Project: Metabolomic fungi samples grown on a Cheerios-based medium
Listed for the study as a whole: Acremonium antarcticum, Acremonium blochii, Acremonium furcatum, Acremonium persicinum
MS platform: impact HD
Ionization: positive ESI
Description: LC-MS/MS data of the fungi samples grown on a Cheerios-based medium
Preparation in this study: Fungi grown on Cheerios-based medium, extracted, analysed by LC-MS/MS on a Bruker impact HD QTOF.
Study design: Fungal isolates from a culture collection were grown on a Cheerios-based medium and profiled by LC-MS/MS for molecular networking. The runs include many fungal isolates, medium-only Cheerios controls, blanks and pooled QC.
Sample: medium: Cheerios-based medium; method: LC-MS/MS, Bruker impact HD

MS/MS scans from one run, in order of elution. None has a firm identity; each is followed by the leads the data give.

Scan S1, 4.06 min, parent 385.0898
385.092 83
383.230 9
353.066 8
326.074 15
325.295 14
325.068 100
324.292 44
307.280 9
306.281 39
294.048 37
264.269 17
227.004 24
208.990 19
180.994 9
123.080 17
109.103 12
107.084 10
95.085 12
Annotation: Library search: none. No formula scored well. Losses from the precursor: C2H4O2 to 325.068. Fragments with one fitting formula: 123.080 C8H11O+, 95.085 C7H11+.

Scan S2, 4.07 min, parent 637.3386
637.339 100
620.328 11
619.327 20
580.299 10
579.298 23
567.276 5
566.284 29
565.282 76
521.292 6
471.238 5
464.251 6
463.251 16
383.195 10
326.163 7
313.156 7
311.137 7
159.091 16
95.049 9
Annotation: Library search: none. No formula scored well. Losses from the precursor: H2O to 619.327. Fragments with one fitting formula: 159.091 C10H11N2+, 95.049 C6H7O+. Often a marker: 159.091 (tryptophan immonium); isomers are possible.

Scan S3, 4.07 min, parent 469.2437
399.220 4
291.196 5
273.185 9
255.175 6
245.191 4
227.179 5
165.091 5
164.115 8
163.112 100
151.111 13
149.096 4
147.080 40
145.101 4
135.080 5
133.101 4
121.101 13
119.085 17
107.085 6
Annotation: Ion formula probably C24H37O9+.
Assigned peaks: m/z 291.196 C18H27O3+ | m/z 273.185 C18H25O2+ | m/z 255.175 C18H23O+ | m/z 245.191 C17H25O+ | m/z 227.179 C17H23+ | m/z 165.091 C10H13O2+ | m/z 163.112 C11H15O+ | m/z 151.111 C10H15O+ | m/z 149.096 C10H13O+ | m/z 147.080 C10H11O+ | m/z 145.101 C11H13+ | m/z 135.080 C9H11O+ | m/z 133.101 C10H13+ | m/z 121.101 C9H13+ | m/z 119.085 C9H11+ | m/z 107.085 C8H11+

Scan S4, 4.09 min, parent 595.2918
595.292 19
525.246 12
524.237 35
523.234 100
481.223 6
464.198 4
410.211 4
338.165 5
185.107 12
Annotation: Ion formula probably C35H39N4O5+.
Assigned peaks: m/z 595.292 precursor | m/z 523.234 C31H31N4O4+ loss of C4H8O | m/z 481.223 C29H29N4O3+ | m/z 410.211 C28H28NO2+ | m/z 338.165 C23H20N3+ | m/z 185.107 C12H13N2+

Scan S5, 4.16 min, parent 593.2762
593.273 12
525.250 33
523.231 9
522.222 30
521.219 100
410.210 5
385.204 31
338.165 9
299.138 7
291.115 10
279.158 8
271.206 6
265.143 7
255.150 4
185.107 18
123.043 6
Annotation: Ion formula probably C35H37N4O5+.
Assigned peaks: m/z 593.273 precursor | m/z 525.250 C31H33N4O4+ loss of C4H4O | m/z 410.210 C28H28NO2+ | m/z 385.204 C26H27NO2+• | m/z 338.165 C23H20N3+ | m/z 299.138 C17H19N2O3+ | m/z 271.206 C19H27O+ | m/z 265.143 C15H21O4+ | m/z 185.107 C12H13N2+

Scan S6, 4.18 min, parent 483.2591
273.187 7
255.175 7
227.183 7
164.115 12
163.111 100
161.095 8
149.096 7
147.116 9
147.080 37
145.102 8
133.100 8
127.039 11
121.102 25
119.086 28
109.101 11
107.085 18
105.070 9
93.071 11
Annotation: Ion formula probably C25H39O9+.
Assigned peaks: m/z 163.111 C11H15O+ | m/z 161.095 C11H13O+ | m/z 149.096 C10H13O+ | m/z 147.116 C11H15+ | m/z 147.080 C10H11O+ | m/z 145.102 C11H13+ | m/z 133.100 C10H13+ | m/z 127.039 C6H7O3+ | m/z 121.102 C9H13+ | m/z 119.086 C9H11+ | m/z 109.101 C8H13+ | m/z 107.085 C8H11+ | m/z 105.070 C8H9+

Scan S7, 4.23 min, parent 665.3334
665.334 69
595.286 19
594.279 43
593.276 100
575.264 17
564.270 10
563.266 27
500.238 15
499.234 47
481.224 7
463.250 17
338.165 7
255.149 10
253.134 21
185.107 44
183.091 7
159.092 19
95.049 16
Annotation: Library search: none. No formula scored well. Fragments with one fitting formula: 159.092 C10H11N2+, 95.049 C6H7O+. Often a marker: 159.092 (tryptophan immonium); isomers are possible.

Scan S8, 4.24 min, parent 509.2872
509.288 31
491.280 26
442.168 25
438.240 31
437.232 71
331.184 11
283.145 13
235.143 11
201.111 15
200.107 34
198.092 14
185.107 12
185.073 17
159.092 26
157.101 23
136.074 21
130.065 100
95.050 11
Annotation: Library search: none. No formula scored well. Fragments with one fitting formula: 159.092 C10H11N2+, 157.101 C12H13+, 130.065 C9H8N+. Often a marker: 159.092 (tryptophan immonium), 130.065 (indole methylene); isomers are possible.
